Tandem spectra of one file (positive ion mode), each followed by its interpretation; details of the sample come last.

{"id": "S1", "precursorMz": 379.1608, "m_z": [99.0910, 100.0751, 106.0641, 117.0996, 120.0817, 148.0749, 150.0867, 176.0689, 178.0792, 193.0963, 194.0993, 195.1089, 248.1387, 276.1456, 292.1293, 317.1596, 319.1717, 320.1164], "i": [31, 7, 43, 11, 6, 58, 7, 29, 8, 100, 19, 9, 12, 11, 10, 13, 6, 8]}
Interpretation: Best ion formula, uncertain: C17H23N4O6+. RT = 133 s.
Peak assignments: 99.0910 C5H11N2+; 100.0751 C5H10NO+; 106.0641 C7H8N+; 148.0749 C9H10NO+; 150.0867 C4H12N3O3+; 176.0689 C8H8N4O+•; 193.0963 C10H13N2O2+; 195.1089 C5H15N4O4+; 248.1387 C13H18N3O2+; 276.1456 C15H20N2O3+•; 292.1293 C14H18N3O4+ (loss of C3H5NO2); 317.1596 C16H21N4O3+ (loss of CH2O3)

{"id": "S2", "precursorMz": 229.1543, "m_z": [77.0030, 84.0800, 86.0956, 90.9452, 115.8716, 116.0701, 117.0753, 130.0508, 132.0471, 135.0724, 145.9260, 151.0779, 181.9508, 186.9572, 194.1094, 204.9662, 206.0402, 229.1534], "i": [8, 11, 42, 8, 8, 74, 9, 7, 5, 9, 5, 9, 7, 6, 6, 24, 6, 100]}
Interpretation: Likely formula C11H20N2O3 ([M+H]+, ion C11H21N2O3+). Class: Carboxylic acids and derivatives. This scan alone may not settle the call. RT = 128 s.
Peak assignments: 84.0800 C5H10N+; 86.0956 C5H12N+; 116.0701 C5H10NO2+; 229.1534 precursor
Possible structures for C11H20N2O3 [M+H]+ (probability): H-Ile-Pro-OH, CCC(C)C(N)C(=O)N1CCCC1C(=O)O: 0.06; Leucylproline, CC(C)CC(N)C(=O)N1CCCC1C(=O)O: 0.05; not listed: 0.89

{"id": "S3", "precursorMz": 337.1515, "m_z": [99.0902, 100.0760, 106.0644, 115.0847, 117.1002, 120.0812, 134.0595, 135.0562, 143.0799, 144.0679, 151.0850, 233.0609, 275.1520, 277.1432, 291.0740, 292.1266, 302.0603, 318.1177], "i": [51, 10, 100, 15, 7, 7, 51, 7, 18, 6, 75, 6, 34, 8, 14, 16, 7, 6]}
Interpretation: Small ions: 120.0812 C8H10N+, 106.0644 C7H8N+, 100.0760 C5H10NO+. RT = 130 s

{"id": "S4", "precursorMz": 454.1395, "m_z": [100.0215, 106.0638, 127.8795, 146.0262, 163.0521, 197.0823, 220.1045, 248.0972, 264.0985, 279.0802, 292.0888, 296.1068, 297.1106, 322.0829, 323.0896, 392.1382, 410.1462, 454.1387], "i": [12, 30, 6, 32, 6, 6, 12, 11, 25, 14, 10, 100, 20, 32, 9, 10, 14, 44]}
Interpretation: Unassigned. RT = 128 s

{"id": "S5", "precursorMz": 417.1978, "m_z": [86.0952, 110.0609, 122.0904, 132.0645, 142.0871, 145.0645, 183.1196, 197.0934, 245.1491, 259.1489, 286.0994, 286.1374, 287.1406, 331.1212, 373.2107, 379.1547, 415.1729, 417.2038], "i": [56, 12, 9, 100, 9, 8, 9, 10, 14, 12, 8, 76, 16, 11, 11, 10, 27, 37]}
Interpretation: Likely formula C17H28N4O8 ([M+H]+, ion C17H29N4O8+). RT = 129 s.
Peak assignments: 132.0645 C5H10NO3+; 145.0645 C10H9O+; 197.0934 C12H11N3+•; 245.1491 C11H21N2O4+; 286.1374 C12H20N3O5+
Possible structures for C17H28N4O8 [M+H]+ (probability): CCC(C)C(NC(=O)C(CC(=O)O)NC(=O)CN)C(=O)N1CC(O)CC1C(=O)O (in silico): 0.13; CCC(C)C(NC=O)C(=O)NCC(=O)NC(CO)C(=O)N1CC(O)CC1C(=O)O (in silico): 0.03; not listed: 0.84

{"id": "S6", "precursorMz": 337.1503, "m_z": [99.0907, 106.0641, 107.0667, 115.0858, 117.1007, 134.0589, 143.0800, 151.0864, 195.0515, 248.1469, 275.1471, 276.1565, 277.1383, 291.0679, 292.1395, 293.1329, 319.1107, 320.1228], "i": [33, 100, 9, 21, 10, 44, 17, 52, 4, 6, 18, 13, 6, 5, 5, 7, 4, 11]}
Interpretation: Best ion formula, uncertain: C15H21N4O5+. RT = 132 s.
Peak assignments: 99.0907 C5H11N2+; 106.0641 C7H8N+; 115.0858 C5H11N2O+; 134.0589 C8H8NO+; 151.0864 C8H11N2O+; 195.0515 C7H7N4O3+; 276.1565 C14H20N4O2+•; 320.1228 C15H18N3O5+ (loss of NH3)

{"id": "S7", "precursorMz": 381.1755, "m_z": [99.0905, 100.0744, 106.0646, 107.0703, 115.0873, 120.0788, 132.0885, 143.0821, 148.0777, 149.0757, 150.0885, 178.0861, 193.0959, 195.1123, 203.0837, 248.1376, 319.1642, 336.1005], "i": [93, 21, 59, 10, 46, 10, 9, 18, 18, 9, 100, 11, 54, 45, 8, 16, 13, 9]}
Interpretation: Small ions: 115.0873 C5H11N2O+, 106.0646 C7H8N+, 99.0905 C5H11N2+. RT = 134 s

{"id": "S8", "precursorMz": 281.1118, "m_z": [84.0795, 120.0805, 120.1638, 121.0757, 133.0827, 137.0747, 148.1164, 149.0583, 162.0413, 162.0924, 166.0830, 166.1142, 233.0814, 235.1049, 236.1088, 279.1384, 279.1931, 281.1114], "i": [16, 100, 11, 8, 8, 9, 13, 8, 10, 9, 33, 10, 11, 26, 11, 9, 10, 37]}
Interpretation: Best ion formula, uncertain: C13H17N2O5+. RT = 129 s

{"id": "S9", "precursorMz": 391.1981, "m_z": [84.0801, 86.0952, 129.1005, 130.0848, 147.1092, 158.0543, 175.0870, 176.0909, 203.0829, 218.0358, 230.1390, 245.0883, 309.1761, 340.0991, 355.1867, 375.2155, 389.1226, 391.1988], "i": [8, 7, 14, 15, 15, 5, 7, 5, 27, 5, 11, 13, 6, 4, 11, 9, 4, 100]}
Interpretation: Best ion formula, uncertain: C19H27N4O5+. This scan alone may not settle the call. RT = 129 s

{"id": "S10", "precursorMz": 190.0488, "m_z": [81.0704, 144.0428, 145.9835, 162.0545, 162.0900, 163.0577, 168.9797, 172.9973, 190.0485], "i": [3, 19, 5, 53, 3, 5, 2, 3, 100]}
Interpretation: [M+H]+ of C10H7NO3; best candidate, uncertain: Kynurenic acid, O=C(O)c1cc(=O)c2ccccc2[nH]1. This scan alone may not settle the call. RT = 134 s.
Peak assignments: 162.0545 C9H8NO2+ (loss of CO); 190.0485 precursor
Possible structures for C10H7NO3 [M+H]+ (probability): Kynurenic acid, O=C(O)c1cc(=O)c2ccccc2[nH]1: 0.52; 8-hydroxy-2-quinolinecarboxylic acid, O=C(O)c1ccc2cccc(O)c2n1: 0.10; not listed: 0.38

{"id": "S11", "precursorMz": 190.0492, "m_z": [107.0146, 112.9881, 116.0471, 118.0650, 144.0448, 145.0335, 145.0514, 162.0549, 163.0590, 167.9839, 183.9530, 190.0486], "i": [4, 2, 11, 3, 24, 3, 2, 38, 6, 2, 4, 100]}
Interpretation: [M+H]+ of C10H7NO3, probably Kynurenic acid, O=C(O)c1cc(=O)c2ccccc2[nH]1. Class: Quinolines and derivatives. RT = 135 s.
Peak assignments: 118.0650 C8H8N+ (loss of C2O3); 144.0448 C9H6NO+ (loss of CH2O2); 162.0549 C9H8NO2+ (loss of CO); 190.0486 precursor
Possible structures for C10H7NO3 [M+H]+ (probability): Kynurenic acid, O=C(O)c1cc(=O)c2ccccc2[nH]1: 0.77; 8-hydroxy-2-quinolinecarboxylic acid, O=C(O)c1ccc2cccc(O)c2n1: 0.05; not listed: 0.18

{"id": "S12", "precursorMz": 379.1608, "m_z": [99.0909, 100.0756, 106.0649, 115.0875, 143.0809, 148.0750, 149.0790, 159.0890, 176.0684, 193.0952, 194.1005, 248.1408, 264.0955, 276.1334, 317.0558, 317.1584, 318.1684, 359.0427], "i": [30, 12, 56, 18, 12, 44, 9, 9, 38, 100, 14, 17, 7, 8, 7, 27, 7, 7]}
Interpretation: Best ion formula, uncertain: C17H23N4O6+. RT = 131 s.
Peak assignments: 99.0909 C5H11N2+; 100.0756 C5H10NO+; 106.0649 C7H8N+; 143.0809 C6H11N2O2+; 148.0750 C9H10NO+; 248.1408 C15H20O3+•; 276.1334 C14H18N3O3+; 317.1584 C16H21N4O3+ (loss of CH2O3)

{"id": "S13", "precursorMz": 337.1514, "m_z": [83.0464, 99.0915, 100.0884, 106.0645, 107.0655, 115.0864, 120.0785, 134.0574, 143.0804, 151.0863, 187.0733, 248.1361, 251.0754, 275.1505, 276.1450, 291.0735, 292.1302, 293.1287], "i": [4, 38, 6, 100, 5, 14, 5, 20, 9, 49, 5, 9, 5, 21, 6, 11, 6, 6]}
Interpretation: Best ion formula, uncertain: C15H21N4O5+. RT = 131 s.
Peak assignments: 99.0915 C5H11N2+; 106.0645 C7H8N+; 115.0864 C5H11N2O+; 143.0804 C6H11N2O2+; 151.0863 C8H11N2O+; 251.0754 C10H11N4O4+ (loss of C5H10O); 275.1505 C14H19N4O2+ (loss of CH2O3); 292.1302 C14H18N3O4+ (loss of CH3NO)

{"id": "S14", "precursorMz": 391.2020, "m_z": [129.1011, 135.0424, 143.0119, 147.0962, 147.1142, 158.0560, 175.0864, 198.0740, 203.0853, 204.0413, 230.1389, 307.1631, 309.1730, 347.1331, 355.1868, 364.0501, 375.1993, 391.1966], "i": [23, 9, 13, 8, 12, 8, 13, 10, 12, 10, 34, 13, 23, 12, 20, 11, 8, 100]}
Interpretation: Not annotated. RT = 130 s

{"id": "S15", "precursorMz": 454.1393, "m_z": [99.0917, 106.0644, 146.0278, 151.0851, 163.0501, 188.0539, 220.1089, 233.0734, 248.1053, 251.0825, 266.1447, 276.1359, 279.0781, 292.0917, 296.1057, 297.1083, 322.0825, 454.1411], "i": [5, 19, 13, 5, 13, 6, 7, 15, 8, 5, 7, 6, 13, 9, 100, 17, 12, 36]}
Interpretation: Small ions: 106.0644 C7H8N+, 99.0917 C5H11N2+. RT = 130 s

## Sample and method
Organism: Homo sapiens
Instrument: maXis impact HD
Study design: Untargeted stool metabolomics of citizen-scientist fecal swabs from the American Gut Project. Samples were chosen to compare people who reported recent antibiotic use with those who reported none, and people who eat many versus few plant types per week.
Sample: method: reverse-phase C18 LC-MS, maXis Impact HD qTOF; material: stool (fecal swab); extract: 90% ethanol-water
Project: American Gut Phase 1 - Metabolomics
Repository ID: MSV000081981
